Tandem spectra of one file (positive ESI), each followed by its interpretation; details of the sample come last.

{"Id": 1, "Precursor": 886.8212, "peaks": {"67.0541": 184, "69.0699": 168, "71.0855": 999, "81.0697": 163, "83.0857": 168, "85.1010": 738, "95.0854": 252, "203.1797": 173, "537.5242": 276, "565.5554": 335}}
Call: Ion formula probably C57H108NO5+. Collision energy 27.5.
Assigned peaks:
- 565.5554: C37H73O3+
- 537.5242: C35H69O3+
- 203.1797: C15H23+
- 95.0854: C7H11+
- 85.1010: C6H13+
- 83.0857: C6H11+
- 81.0697: C6H9+
- 71.0855: C5H11+
- 69.0699: C5H9+
- 67.0541: C5H7+

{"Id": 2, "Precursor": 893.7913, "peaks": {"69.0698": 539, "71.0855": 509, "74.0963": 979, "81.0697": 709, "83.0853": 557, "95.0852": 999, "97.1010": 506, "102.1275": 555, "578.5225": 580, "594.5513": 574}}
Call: Ion formula probably C57H106NaO5+. Collision energy 27.5.
Assigned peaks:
- 97.1010: C7H13+
- 95.0852: C7H11+
- 83.0853: C6H11+
- 81.0697: C6H9+
- 71.0855: C5H11+
- 69.0698: C5H9+

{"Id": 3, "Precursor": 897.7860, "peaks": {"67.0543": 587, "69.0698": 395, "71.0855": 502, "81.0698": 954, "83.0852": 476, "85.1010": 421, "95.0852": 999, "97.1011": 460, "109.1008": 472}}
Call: Ion formula probably C56H106NaO6+. Collision energy 27.5.
Assigned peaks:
- 109.1008: C8H13+
- 97.1011: C7H13+
- 95.0852: C7H11+
- 85.1010: C6H13+
- 83.0852: C6H11+
- 81.0698: C6H9+
- 71.0855: C5H11+
- 69.0698: C5H9+
- 67.0543: C5H7+

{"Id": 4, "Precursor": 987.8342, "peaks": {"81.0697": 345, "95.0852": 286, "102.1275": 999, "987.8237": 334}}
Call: Composition C63H112NaO6+; not identified further. This ion alone may not settle the call. Some main peaks are unassigned, so the spectrum may be mixed. Collision energy 27.5.

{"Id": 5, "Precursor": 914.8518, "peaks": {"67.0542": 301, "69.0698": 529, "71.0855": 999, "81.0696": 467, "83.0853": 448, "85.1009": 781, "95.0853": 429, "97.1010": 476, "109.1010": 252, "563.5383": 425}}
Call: Likely formula C59H108O5 ([M+NH4]+, ion C59H112NO5+). Collision energy 27.5.
Assigned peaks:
- 563.5383: C37H71O3+
- 109.1010: C8H13+
- 97.1010: C7H13+
- 95.0853: C7H11+
- 85.1009: C6H13+
- 83.0853: C6H11+
- 81.0696: C6H9+
- 71.0855: C5H11+
- 69.0698: C5H9+
- 67.0542: C5H7+

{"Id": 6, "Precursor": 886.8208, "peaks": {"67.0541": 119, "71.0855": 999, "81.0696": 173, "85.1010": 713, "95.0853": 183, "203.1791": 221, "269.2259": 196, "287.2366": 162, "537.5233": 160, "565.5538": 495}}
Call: Ion formula probably C57H108NO5+. Collision energy 27.5.
Assigned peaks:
- 565.5538: C37H73O3+
- 537.5233: C35H69O3+
- 287.2366: C20H31O+
- 269.2259: C20H29+
- 203.1791: C15H23+
- 95.0853: C7H11+
- 85.1010: C6H13+
- 81.0696: C6H9+
- 71.0855: C5H11+
- 67.0541: C5H7+

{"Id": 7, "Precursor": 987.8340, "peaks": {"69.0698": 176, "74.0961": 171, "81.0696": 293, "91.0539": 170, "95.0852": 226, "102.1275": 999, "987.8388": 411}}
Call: Composition C63H112NaO6+; not identified further. This ion alone may not settle the call. Collision energy 27.5.

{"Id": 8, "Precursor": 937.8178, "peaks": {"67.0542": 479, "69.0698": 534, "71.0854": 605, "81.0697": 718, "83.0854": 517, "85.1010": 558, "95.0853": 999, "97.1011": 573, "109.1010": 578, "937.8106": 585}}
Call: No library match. No formula scored well. By mass alone: 109.1010 C8H13+, 97.1011 C7H13+, 95.0853 C7H11+, 85.1010 C6H13+, 83.0854 C6H11+, 81.0697 C6H9+, 71.0854 C5H11+, 69.0698 C5H9+, 67.0542 C5H7+. Collision energy 27.5.

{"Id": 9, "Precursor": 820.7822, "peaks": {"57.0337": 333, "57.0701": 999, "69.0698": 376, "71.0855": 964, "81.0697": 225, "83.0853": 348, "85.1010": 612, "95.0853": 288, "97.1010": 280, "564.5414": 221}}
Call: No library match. No formula scored well. By mass alone: 97.1010 C7H13+, 95.0853 C7H11+, 85.1010 C6H13+, 83.0853 C6H11+, 81.0697 C6H9+, 71.0855 C5H11+, 69.0698 C5H9+, 57.0701 C4H9+, 57.0337 C3H5O+. Collision energy 27.5.

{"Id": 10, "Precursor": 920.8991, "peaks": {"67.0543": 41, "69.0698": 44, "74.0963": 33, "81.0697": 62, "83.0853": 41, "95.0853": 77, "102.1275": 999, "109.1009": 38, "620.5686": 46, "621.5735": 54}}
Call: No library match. No formula scored well. By mass alone: 102.1275 C6H16N+, 95.0853 C7H11+, 81.0697 C6H9+. Collision energy 27.5.

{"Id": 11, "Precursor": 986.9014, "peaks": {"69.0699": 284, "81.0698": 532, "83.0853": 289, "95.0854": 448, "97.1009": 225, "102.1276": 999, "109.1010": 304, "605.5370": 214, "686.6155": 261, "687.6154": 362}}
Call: Ion formula probably C63H118NO6+. What was isolated is the M+2 isotope of that ion. Collision energy 27.5.

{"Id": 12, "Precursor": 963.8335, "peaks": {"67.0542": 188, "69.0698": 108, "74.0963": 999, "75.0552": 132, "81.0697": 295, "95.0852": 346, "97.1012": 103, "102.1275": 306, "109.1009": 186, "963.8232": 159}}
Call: Composition C61H112NaO6+; not identified further. This ion alone may not settle the call. Some main peaks are unassigned, so the spectrum may be mixed. Collision energy 27.5.

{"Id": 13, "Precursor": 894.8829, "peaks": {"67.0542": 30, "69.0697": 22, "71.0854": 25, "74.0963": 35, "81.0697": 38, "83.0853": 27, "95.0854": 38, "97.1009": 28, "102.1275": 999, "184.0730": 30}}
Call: Ion formula probably C57H116NO5+. Collision energy 27.5.

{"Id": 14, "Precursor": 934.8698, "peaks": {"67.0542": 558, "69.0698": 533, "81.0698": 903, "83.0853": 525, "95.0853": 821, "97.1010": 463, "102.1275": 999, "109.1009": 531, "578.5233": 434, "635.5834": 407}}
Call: Ion formula probably C59H114NO6+. Likely class: Glycerolipids. What was isolated is the M+2 isotope of that ion. Collision energy 27.5.

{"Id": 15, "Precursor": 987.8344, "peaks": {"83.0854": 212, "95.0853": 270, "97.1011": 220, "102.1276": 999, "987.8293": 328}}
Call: Composition C63H112NaO6+; not identified further. This ion alone may not settle the call. Collision energy 27.5.

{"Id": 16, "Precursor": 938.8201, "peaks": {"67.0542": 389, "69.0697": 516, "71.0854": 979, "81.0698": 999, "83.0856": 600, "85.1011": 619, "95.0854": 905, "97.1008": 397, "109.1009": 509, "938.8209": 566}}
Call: Ion formula probably C59H110NaO6+. Collision energy 27.5.

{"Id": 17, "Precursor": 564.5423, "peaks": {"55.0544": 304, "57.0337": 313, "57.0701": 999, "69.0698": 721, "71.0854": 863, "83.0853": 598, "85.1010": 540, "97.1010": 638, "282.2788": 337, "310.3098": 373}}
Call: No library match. No formula scored well. By mass alone: 97.1010 C7H13+, 85.1010 C6H13+, 83.0853 C6H11+, 71.0854 C5H11+, 69.0698 C5H9+, 57.0701 C4H9+, 57.0337 C3H5O+, 55.0544 C4H7+. Collision energy 27.5.

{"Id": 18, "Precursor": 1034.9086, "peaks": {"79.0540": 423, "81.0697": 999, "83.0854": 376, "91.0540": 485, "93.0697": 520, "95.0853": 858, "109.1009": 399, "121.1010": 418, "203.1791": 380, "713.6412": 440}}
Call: Ion formula probably C67H120NO6+. Collision energy 27.5.
Assigned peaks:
- 713.6412: C47H85O4+
- 203.1791: C15H23+
- 121.1010: C9H13+
- 109.1009: C8H13+
- 95.0853: C7H11+
- 93.0697: C7H9+
- 91.0540: C7H7+
- 83.0854: C6H11+
- 81.0697: C6H9+
- 79.0540: C6H7+

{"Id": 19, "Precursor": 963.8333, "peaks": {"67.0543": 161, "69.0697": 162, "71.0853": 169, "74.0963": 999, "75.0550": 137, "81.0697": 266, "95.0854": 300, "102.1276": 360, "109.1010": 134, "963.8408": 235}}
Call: Composition C61H112NaO6+; not identified further. This ion alone may not settle the call. Collision energy 27.5.

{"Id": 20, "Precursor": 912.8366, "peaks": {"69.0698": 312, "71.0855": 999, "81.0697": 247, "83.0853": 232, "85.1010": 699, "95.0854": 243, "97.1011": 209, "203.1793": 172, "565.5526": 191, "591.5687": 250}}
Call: Ion formula probably C59H110NO5+. Collision energy 27.5.
Assigned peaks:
- 591.5687: C39H75O3+
- 203.1793: C15H23+
- 97.1011: C7H13+
- 95.0854: C7H11+
- 85.1010: C6H13+
- 83.0853: C6H11+
- 81.0697: C6H9+
- 71.0855: C5H11+
- 69.0698: C5H9+

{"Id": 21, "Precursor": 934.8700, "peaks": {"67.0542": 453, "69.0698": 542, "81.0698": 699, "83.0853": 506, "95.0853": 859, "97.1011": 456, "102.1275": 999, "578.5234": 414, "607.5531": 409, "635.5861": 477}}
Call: Composition C59H114NO6+; not identified further. What was isolated is the M+2 isotope of that ion. Collision energy 27.5.

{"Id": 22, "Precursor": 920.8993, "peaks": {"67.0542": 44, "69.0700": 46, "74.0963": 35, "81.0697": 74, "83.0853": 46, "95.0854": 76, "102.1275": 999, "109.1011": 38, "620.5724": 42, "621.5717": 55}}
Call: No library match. No formula scored well. By mass alone: 102.1275 C6H16N+, 95.0854 C7H11+, 81.0697 C6H9+. Collision energy 27.5.

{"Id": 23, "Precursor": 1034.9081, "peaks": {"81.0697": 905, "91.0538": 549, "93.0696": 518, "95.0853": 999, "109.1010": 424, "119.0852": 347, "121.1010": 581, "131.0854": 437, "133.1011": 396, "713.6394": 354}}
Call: Ion formula probably C67H120NO6+. Collision energy 27.5.
Assigned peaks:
- 133.1011: C10H13+
- 131.0854: C10H11+
- 121.1010: C9H13+
- 119.0852: C9H11+
- 109.1010: C8H13+
- 95.0853: C7H11+
- 93.0696: C7H9+
- 91.0538: C7H7+
- 81.0697: C6H9+

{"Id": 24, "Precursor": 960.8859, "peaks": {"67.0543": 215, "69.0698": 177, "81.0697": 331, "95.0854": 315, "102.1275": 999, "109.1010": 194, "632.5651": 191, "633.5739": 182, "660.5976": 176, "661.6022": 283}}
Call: Ion formula probably C61H116NO6+. What was isolated is the M+2 isotope of that ion. Collision energy 27.5.

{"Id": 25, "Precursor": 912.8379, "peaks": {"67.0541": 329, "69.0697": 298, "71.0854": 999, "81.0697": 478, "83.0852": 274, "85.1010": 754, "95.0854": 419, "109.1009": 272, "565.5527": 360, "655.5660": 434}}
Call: Ion formula probably C59H110NO5+. Collision energy 27.5.
Assigned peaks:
- 655.5660: C43H75O4+
- 565.5527: C37H73O3+
- 109.1009: C8H13+
- 95.0854: C7H11+
- 85.1010: C6H13+
- 83.0852: C6H11+
- 81.0697: C6H9+
- 71.0854: C5H11+
- 69.0697: C5H9+
- 67.0541: C5H7+

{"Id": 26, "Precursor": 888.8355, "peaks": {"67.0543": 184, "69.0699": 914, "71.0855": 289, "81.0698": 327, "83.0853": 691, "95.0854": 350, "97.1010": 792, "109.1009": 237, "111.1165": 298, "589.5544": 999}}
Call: Ion formula probably C57H110NO5+. Collision energy 27.5.
Assigned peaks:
- 589.5544: C39H73O3+
- 111.1165: C8H15+
- 109.1009: C8H13+
- 97.1010: C7H13+
- 95.0854: C7H11+
- 83.0853: C6H11+
- 81.0698: C6H9+
- 71.0855: C5H11+
- 69.0699: C5H9+
- 67.0543: C5H7+

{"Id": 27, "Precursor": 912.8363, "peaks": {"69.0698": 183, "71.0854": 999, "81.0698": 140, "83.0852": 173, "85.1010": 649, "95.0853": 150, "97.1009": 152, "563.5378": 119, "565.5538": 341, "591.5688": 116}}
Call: Ion formula probably C59H110NO5+. Collision energy 27.5.
Assigned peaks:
- 591.5688: C39H75O3+
- 565.5538: C37H73O3+
- 563.5378: C37H71O3+
- 97.1009: C7H13+
- 95.0853: C7H11+
- 85.1010: C6H13+
- 83.0852: C6H11+
- 81.0698: C6H9+
- 71.0854: C5H11+
- 69.0698: C5H9+

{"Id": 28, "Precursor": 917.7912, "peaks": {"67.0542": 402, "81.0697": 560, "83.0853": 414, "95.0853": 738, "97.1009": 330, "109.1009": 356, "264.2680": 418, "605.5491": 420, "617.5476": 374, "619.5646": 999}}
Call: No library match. No formula scored well. By mass alone: 109.1009 C8H13+, 97.1009 C7H13+, 95.0853 C7H11+, 83.0853 C6H11+, 81.0697 C6H9+, 67.0542 C5H7+. Collision energy 27.5.

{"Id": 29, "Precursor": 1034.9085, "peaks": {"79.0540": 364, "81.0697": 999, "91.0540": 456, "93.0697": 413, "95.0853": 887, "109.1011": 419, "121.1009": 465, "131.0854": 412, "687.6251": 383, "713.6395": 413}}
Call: Ion formula probably C67H120NO6+. Collision energy 27.5.
Assigned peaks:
- 131.0854: C10H11+
- 121.1009: C9H13+
- 109.1011: C8H13+
- 95.0853: C7H11+
- 93.0697: C7H9+
- 91.0540: C7H7+
- 81.0697: C6H9+
- 79.0540: C6H7+

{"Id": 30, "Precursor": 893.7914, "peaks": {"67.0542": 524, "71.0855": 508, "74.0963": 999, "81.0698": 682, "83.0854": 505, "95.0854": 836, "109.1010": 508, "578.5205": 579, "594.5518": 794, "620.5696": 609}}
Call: Composition C57H106NaO5+; not identified further. This ion alone may not settle the call. Collision energy 27.5.
Assigned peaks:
- 109.1010: C8H13+
- 95.0854: C7H11+
- 83.0854: C6H11+
- 81.0698: C6H9+
- 71.0855: C5H11+
- 67.0542: C5H7+

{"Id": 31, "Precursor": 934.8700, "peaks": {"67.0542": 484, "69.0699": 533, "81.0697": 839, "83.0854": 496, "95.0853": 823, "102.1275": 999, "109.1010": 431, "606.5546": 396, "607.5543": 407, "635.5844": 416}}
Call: Ion formula probably C59H114NO6+. What was isolated is the M+2 isotope of that ion. Collision energy 27.5.

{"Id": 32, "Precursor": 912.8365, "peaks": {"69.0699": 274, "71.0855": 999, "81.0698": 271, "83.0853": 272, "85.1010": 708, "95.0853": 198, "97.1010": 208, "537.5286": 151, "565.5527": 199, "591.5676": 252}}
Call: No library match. No formula scored well. By mass alone: 97.1010 C7H13+, 95.0853 C7H11+, 85.1010 C6H13+, 83.0853 C6H11+, 81.0698 C6H9+, 71.0855 C5H11+, 69.0699 C5H9+. Collision energy 27.5.

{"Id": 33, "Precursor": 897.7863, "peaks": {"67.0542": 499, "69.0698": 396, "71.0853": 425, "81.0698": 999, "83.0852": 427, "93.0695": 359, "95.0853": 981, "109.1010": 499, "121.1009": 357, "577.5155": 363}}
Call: Ion formula probably C56H106NaO6+. Collision energy 27.5.
Assigned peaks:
- 577.5155: C35H70NaO4+
- 121.1009: C9H13+
- 109.1010: C8H13+
- 95.0853: C7H11+
- 93.0695: C7H9+
- 83.0852: C6H11+
- 81.0698: C6H9+
- 71.0853: C5H11+
- 69.0698: C5H9+
- 67.0542: C5H7+

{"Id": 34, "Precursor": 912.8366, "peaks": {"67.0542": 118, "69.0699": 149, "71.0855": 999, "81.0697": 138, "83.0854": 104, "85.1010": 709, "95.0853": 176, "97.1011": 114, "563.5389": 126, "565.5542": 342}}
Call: Ion formula probably C59H110NO5+. Collision energy 27.5.
Assigned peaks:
- 565.5542: C37H73O3+
- 563.5389: C37H71O3+
- 97.1011: C7H13+
- 95.0853: C7H11+
- 85.1010: C6H13+
- 83.0854: C6H11+
- 81.0697: C6H9+
- 71.0855: C5H11+
- 69.0699: C5H9+
- 67.0542: C5H7+
